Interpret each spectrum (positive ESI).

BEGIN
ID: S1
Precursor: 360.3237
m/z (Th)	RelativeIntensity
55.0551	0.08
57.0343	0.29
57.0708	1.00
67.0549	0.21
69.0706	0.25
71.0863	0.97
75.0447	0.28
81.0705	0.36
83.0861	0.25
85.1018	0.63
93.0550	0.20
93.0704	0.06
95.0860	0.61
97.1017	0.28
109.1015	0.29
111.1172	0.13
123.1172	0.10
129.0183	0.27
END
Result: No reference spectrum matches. No confident formula. By mass alone: 123.1172 C9H15+, 111.1172 C8H15+, 109.1015 C8H13+, 97.1017 C7H13+, 95.0860 C7H11+, 93.0704 C7H9+, 93.0550 C3H9O3+, 85.1018 C6H13+, 83.0861 C6H11+, 81.0705 C6H9+, 75.0447 C3H7O2+, 71.0863 C5H11+, 69.0706 C5H9+, 67.0549 C5H7+, 57.0343 C3H5O+. It comes off at 2774 s.

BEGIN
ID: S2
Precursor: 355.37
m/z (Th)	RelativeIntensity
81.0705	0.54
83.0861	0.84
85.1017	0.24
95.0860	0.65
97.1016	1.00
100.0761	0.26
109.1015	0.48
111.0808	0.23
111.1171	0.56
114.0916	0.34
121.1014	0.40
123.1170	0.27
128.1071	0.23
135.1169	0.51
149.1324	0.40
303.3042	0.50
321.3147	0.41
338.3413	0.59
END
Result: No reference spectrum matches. No confident formula. By mass alone: 123.1170 C9H15+, 121.1014 C9H13+, 114.0916 C6H12NO+, 111.1171 C8H15+, 111.0808 C7H11O+, 109.1015 C8H13+, 100.0761 C5H10NO+, 97.1016 C7H13+, 95.0860 C7H11+, 85.1017 C6H13+, 83.0861 C6H11+, 81.0705 C6H9+. It comes off at 2774 s.

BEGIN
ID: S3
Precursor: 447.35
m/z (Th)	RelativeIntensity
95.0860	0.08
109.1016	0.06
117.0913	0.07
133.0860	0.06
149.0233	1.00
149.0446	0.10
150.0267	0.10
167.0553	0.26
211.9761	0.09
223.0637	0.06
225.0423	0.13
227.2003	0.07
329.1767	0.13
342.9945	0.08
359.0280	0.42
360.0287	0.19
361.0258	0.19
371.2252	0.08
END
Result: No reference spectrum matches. No confident formula. By mass alone: 117.0913 C6H13O2+, 109.1016 C8H13+, 95.0860 C7H11+. It comes off at 2774 s.

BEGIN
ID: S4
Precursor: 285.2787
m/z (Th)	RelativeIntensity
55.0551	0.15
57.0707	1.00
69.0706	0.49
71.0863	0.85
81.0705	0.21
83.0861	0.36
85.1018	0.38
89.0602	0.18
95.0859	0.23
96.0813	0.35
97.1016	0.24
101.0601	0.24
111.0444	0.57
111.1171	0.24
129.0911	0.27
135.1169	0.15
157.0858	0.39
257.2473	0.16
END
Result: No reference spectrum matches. No confident formula. By mass alone: 111.1171 C8H15+, 101.0601 C5H9O2+, 97.1016 C7H13+, 89.0602 C4H9O2+, 85.1018 C6H13+, 83.0861 C6H11+, 81.0705 C6H9+, 71.0863 C5H11+, 69.0706 C5H9+, 57.0707 C4H9+. Often a marker: 89.0602 (polyethylene glycol unit); isomers are possible. It comes off at 2776 s.

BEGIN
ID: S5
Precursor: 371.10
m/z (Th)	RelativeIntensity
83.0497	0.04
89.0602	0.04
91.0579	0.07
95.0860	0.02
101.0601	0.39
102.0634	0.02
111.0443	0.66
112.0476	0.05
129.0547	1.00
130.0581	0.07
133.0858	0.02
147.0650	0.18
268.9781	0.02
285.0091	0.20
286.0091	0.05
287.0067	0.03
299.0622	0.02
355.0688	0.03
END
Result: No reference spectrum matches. No confident formula. By mass alone: 111.0443 C6H7O2+, 101.0601 C5H9O2+. It comes off at 2776 s.

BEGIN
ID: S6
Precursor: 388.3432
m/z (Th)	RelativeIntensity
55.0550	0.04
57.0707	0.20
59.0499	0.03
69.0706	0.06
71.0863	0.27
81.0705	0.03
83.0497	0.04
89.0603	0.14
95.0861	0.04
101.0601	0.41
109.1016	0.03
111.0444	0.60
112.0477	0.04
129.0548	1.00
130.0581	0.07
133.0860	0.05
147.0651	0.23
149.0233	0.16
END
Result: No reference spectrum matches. No confident formula. By mass alone: 129.0548 C6H9O3+, 111.0444 C6H7O2+, 101.0601 C5H9O2+, 89.0603 C4H9O2+, 71.0863 C5H11+, 69.0706 C5H9+, 57.0707 C4H9+. It comes off at 2779 s.

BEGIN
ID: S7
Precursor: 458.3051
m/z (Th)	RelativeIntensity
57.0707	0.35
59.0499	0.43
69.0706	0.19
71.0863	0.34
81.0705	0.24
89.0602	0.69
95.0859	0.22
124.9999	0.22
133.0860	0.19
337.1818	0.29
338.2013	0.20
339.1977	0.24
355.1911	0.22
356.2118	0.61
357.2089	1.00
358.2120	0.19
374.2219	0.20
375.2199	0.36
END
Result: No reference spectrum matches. No confident formula. By mass alone: 95.0859 C7H11+, 89.0602 C4H9O2+, 81.0705 C6H9+, 71.0863 C5H11+, 69.0706 C5H9+, 59.0499 C3H7O+, 57.0707 C4H9+. Often a marker: 89.0602 (polyethylene glycol unit); isomers are possible. It comes off at 2780 s.

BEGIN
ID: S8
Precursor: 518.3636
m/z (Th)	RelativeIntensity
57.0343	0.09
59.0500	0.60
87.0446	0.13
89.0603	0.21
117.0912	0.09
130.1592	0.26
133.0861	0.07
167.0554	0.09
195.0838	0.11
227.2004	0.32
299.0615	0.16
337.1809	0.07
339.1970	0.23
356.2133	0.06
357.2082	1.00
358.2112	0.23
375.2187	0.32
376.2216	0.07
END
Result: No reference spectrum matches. No confident formula. By mass alone: 130.1592 C8H20N+, 117.0912 C6H13O2+, 89.0603 C4H9O2+, 87.0446 C4H7O2+, 59.0500 C3H7O+, 57.0343 C3H5O+. Often a marker: 89.0603 (polyethylene glycol unit); isomers are possible. It comes off at 2781 s.

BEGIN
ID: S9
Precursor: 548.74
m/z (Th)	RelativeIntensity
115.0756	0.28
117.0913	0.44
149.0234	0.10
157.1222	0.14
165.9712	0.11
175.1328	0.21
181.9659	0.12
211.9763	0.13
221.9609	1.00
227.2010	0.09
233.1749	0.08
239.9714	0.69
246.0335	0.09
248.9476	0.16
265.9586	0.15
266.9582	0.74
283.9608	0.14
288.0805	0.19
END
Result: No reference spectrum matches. No confident formula. By mass alone: 117.0913 C6H13O2+, 115.0756 C6H11O2+. It comes off at 2781 s.

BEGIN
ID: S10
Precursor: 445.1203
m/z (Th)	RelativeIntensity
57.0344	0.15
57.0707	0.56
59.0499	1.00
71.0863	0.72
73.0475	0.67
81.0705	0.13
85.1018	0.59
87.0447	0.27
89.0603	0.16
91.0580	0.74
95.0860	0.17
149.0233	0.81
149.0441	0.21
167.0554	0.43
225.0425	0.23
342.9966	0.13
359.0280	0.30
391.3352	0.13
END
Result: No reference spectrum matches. No confident formula. By mass alone: 95.0860 C7H11+, 89.0603 C4H9O2+, 87.0447 C4H7O2+, 85.1018 C6H13+, 81.0705 C6H9+, 71.0863 C5H11+, 59.0499 C3H7O+, 57.0707 C4H9+. Often a marker: 89.0603 (polyethylene glycol unit); isomers are possible. It comes off at 2781 s.

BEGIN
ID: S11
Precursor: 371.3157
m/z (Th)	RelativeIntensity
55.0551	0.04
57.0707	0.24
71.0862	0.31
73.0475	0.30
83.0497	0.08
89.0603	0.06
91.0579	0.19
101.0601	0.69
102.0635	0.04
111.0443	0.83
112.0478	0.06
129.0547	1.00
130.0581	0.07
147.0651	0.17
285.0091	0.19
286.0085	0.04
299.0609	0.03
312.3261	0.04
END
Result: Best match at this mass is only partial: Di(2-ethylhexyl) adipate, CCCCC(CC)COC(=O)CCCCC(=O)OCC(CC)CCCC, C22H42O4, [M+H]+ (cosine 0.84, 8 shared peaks). No confident formula. By mass alone: 111.0443 C6H7O2+, 101.0601 C5H9O2+, 89.0603 C4H9O2+, 83.0497 C5H7O+, 71.0862 C5H11+, 57.0707 C4H9+. It comes off at 2781 s.

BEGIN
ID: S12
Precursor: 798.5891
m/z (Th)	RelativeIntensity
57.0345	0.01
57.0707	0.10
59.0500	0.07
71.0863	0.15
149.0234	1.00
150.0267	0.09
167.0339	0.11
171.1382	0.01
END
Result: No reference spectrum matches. No confident formula. By mass alone: 71.0863 C5H11+, 59.0500 C3H7O+. It comes off at 2782 s.

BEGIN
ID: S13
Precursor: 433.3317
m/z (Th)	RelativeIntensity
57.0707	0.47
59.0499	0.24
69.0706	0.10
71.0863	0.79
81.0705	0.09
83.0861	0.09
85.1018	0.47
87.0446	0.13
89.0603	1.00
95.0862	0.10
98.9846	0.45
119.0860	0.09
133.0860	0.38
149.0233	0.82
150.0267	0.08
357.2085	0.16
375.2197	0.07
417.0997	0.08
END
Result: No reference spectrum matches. No confident formula. By mass alone: 119.0860 C9H11+, 95.0862 C7H11+, 89.0603 C4H9O2+, 87.0446 C4H7O2+, 85.1018 C6H13+, 83.0861 C6H11+, 81.0705 C6H9+, 71.0863 C5H11+, 69.0706 C5H9+, 59.0499 C3H7O+, 57.0707 C4H9+. Often a marker: 89.0603 (polyethylene glycol unit); isomers are possible. It comes off at 2783 s.

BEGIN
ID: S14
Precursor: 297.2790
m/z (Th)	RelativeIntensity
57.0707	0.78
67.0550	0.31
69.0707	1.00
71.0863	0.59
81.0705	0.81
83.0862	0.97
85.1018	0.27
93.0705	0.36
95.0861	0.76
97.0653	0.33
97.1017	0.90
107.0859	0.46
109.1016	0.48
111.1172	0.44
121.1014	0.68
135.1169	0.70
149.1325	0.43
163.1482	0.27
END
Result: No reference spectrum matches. No confident formula. By mass alone: 111.1172 C8H15+, 109.1016 C8H13+, 97.1017 C7H13+, 97.0653 C6H9O+, 95.0861 C7H11+, 93.0705 C7H9+, 85.1018 C6H13+, 83.0862 C6H11+, 81.0705 C6H9+, 71.0863 C5H11+, 69.0707 C5H9+, 67.0550 C5H7+. It comes off at 2784 s.

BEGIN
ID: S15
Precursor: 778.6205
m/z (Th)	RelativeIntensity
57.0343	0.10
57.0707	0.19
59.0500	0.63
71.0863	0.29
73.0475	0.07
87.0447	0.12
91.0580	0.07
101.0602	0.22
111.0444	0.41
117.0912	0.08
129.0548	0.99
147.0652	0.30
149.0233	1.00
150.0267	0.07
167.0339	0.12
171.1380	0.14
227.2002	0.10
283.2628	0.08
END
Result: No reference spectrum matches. No confident formula. By mass alone: 129.0548 C6H9O3+, 117.0912 C6H13O2+, 111.0444 C6H7O2+, 101.0602 C5H9O2+, 87.0447 C4H7O2+, 71.0863 C5H11+, 59.0500 C3H7O+, 57.0343 C3H5O+. It comes off at 2784 s.

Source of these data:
Organism: Theonella swinhoei
Mass spectrometer: Q Exactive
Material: whole sponge
Strain: yellow chemotype
Dataset: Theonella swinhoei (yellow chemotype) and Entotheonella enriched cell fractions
